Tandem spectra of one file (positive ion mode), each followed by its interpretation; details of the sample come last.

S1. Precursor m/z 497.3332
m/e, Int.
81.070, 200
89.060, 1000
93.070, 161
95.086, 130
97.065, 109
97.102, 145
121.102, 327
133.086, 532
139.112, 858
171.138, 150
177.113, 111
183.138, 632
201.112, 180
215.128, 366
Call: C24H49O10+; most likely C24H48O10 as [M+H]+. No structure assigned. Class: Fatty Acyls. Eluted at 8.4 min.
Annotated peaks: m/z 81.070 C6H9+ | m/z 89.060 C4H9O2+ | m/z 93.070 C7H9+ | m/z 95.086 C7H11+ | m/z 97.065 C6H9O+ | m/z 97.102 C7H13+ | m/z 121.102 C9H13+ | m/z 139.112 C9H15O+ | m/z 171.138 C10H19O2+ | m/z 183.138 C11H19O2+ | m/z 201.112 C10H17O4+ | m/z 215.128 C11H19O4+

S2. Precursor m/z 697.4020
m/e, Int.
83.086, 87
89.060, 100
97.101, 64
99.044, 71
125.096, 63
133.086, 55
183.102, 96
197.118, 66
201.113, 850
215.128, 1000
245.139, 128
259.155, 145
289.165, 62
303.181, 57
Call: Formula candidates: C33H61O15+ 0.81. Top candidate: [M+H]+ of C33H60O15. If C33H61O15+: fragment formulas: 303.181 C15H27O6+, 289.165 C14H25O6+, 259.155 C13H23O5+, 245.139 C12H21O5+, 215.128 C11H19O4+, 201.113 C10H17O4+, 197.118 C11H17O3+, 183.102 C10H15O3+, 125.096 C8H13O+, 99.044 C5H7O2+, 97.101 C7H13+, 89.060 C4H9O2+, 83.086 C6H11+. Eluted at 8.5 min.

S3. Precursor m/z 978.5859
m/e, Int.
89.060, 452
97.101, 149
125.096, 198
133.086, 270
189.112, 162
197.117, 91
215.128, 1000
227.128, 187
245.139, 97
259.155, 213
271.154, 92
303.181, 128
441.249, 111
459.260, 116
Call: By mass alone: 125.096 C8H13O+, 97.101 C7H13+, 89.060 C4H9O2+. Often a marker: 89.060 (polyethylene glycol unit); isomers are possible. Eluted at 8.5 min.

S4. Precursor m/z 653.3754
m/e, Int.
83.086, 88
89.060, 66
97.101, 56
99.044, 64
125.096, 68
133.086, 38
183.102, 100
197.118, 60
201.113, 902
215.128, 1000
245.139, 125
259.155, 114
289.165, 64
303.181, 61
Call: Best ion formula, uncertain: C29H58NaO14+. This ion alone may not settle the call. Eluted at 8.4 min.
Annotated peaks: m/z 83.086 C6H11+ | m/z 89.060 C4H9O2+ | m/z 97.101 C7H13+ | m/z 99.044 C5H7O2+ | m/z 125.096 C8H13O+ | m/z 183.102 C10H15O3+ | m/z 197.118 C11H17O3+ | m/z 201.113 C10H17O4+ | m/z 215.128 C11H19O4+ | m/z 245.139 C12H21O5+ | m/z 259.155 C13H23O5+ | m/z 289.165 C14H25O6+ | m/z 303.181 C15H27O6+

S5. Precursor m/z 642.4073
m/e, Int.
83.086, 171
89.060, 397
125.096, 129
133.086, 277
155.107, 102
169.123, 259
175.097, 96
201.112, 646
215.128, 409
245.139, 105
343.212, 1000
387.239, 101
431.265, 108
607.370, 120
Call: Neutral losses: H2O + NH3 to 607.370. By mass alone: 169.123 C10H17O2+, 155.107 C9H15O2+, 125.096 C8H13O+, 89.060 C4H9O2+, 83.086 C6H11+. Often a marker: 89.060 (polyethylene glycol unit); isomers are possible. Eluted at 8.7 min.

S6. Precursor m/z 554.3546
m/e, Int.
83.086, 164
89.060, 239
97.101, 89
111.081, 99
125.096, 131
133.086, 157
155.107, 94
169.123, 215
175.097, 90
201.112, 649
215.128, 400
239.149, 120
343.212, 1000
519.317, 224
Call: C26H52NO11+; most likely C26H48O11 as [M+NH4]+. No structure assigned. Eluted at 8.6 min.
Annotated peaks: m/z 83.086 C6H11+ | m/z 89.060 C4H9O2+ | m/z 97.101 C7H13+ | m/z 111.081 C7H11O+ | m/z 125.096 C8H13O+ | m/z 155.107 C9H15O2+ | m/z 169.123 C10H17O2+ | m/z 175.097 C8H15O4+ | m/z 201.112 C10H17O4+ | m/z 215.128 C11H19O4+ | m/z 239.149 C10H23O6+ | m/z 519.317 C26H47O10+ loss of H2O + NH3

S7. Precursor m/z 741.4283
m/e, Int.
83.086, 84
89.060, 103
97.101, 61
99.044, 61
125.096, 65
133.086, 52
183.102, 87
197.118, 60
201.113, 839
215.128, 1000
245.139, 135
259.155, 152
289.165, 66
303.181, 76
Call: Best ion formula, uncertain: C35H65O16+. This ion alone may not settle the call. Eluted at 8.5 min.
Annotated peaks: m/z 83.086 C6H11+ | m/z 89.060 C4H9O2+ | m/z 97.101 C7H13+ | m/z 99.044 C5H7O2+ | m/z 125.096 C8H13O+ | m/z 183.102 C10H15O3+ | m/z 197.118 C11H17O3+ | m/z 201.113 C10H17O4+ | m/z 215.128 C11H19O4+ | m/z 245.139 C12H21O5+ | m/z 259.155 C13H23O5+ | m/z 289.165 C14H25O6+ | m/z 303.181 C15H27O6+

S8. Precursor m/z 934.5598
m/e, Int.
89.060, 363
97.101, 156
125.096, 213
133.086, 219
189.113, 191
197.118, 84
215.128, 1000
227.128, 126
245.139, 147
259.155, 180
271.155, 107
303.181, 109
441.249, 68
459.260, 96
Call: By mass alone: 125.096 C8H13O+, 97.101 C7H13+, 89.060 C4H9O2+. Often a marker: 89.060 (polyethylene glycol unit); isomers are possible. Eluted at 8.3 min.

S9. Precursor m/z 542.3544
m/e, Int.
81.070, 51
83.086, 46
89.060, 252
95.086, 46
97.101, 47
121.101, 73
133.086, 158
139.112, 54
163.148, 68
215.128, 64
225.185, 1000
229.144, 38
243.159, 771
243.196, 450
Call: C25H52NO11+; most likely C25H48O11 as [M+NH4]+. No structure assigned. Eluted at 8.6 min.
Annotated peaks: m/z 81.070 C6H9+ | m/z 83.086 C6H11+ | m/z 89.060 C4H9O2+ | m/z 95.086 C7H11+ | m/z 97.101 C7H13+ | m/z 121.101 C9H13+ | m/z 139.112 C9H15O+ | m/z 163.148 C12H19+ | m/z 215.128 C11H19O4+ | m/z 225.185 C14H25O2+ | m/z 243.159 C13H23O4+ | m/z 243.196 C14H27O3+

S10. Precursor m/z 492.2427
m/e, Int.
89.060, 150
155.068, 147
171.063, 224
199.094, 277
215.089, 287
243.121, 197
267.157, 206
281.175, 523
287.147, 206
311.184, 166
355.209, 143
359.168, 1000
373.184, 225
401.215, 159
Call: By mass alone: 89.060 C4H9O2+. Often a marker: 89.060 (polyethylene glycol unit); isomers are possible. Eluted at 8.7 min.

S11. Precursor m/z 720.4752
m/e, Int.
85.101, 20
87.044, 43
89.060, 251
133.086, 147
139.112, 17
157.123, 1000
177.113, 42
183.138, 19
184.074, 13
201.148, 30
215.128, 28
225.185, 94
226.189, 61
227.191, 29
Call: Best ion formula, uncertain: C33H70NO15+. This spectrum alone may not be enough to confirm it. Eluted at 8.6 min.
Annotated peaks: m/z 87.044 C4H7O2+ | m/z 89.060 C4H9O2+ | m/z 157.123 C9H17O2+ | m/z 225.185 C14H25O2+

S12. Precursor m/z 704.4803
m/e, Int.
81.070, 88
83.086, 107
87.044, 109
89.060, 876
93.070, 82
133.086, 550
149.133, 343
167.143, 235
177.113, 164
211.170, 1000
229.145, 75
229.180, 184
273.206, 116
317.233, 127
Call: Best ion formula, uncertain: C33H70NO14+. Eluted at 8.3 min.
Annotated peaks: m/z 81.070 C6H9+ | m/z 83.086 C6H11+ | m/z 87.044 C4H7O2+ | m/z 89.060 C4H9O2+ | m/z 93.070 C7H9+ | m/z 149.133 C11H17+ | m/z 167.143 C11H19O+ | m/z 211.170 C13H23O2+ | m/z 229.180 C13H25O3+ | m/z 273.206 C15H29O4+ | m/z 317.233 C17H33O5+

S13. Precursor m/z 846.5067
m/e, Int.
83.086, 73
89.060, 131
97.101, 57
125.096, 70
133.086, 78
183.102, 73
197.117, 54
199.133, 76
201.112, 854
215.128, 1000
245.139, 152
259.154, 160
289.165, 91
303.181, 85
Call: C39H76NO18+; most likely C39H72O18 as [M+NH4]+. No structure assigned. Eluted at 8.5 min.
Candidates for C39H72O18 [M+NH4]+, with the chance of each: O=C(O)CCCCCCCC(=O)OCCOCCOCCOCCOCCOCCOCCOCCOCCOCCOCCOC(=O)CCCCCCC(=O)O (in silico): 0.22 | none of these: 0.78
Annotated peaks: m/z 83.086 C6H11+ | m/z 89.060 C4H9O2+ | m/z 97.101 C7H13+ | m/z 125.096 C8H13O+ | m/z 183.102 C10H15O3+ | m/z 197.117 C11H17O3+ | m/z 199.133 C11H19O3+ | m/z 201.112 C10H17O4+ | m/z 215.128 C11H19O4+ | m/z 245.139 C12H21O5+ | m/z 259.154 C13H23O5+ | m/z 289.165 C14H25O6+ | m/z 303.181 C15H27O6+

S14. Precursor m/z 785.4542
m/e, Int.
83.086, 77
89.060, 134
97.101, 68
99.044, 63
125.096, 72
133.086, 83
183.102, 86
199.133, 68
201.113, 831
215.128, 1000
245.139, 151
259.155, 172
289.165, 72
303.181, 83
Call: Best ion formula, uncertain: C37H69O17+. This ion alone may not settle the call. Eluted at 8.5 min.
Annotated peaks: m/z 83.086 C6H11+ | m/z 89.060 C4H9O2+ | m/z 97.101 C7H13+ | m/z 99.044 C5H7O2+ | m/z 125.096 C8H13O+ | m/z 183.102 C10H15O3+ | m/z 199.133 C11H19O3+ | m/z 201.113 C10H17O4+ | m/z 215.128 C11H19O4+ | m/z 245.139 C12H21O5+ | m/z 259.155 C13H23O5+ | m/z 289.165 C14H25O6+ | m/z 303.181 C15H27O6+

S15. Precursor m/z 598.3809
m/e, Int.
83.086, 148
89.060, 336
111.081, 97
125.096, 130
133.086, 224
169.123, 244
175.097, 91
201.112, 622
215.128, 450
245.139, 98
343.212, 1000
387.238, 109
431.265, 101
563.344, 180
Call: C28H56NO12+; most likely C28H52O12 as [M+NH4]+. No structure assigned. Eluted at 8.6 min.
Annotated peaks: m/z 83.086 C6H11+ | m/z 89.060 C4H9O2+ | m/z 111.081 C7H11O+ | m/z 125.096 C8H13O+ | m/z 169.123 C10H17O2+ | m/z 175.097 C8H15O4+ | m/z 201.112 C10H17O4+ | m/z 215.128 C11H19O4+ | m/z 245.139 C12H21O5+ | m/z 563.344 C28H51O11+ loss of H2O + NH3

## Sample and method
Source given for the study: environmental samples
MS platform: Q Exactive
Study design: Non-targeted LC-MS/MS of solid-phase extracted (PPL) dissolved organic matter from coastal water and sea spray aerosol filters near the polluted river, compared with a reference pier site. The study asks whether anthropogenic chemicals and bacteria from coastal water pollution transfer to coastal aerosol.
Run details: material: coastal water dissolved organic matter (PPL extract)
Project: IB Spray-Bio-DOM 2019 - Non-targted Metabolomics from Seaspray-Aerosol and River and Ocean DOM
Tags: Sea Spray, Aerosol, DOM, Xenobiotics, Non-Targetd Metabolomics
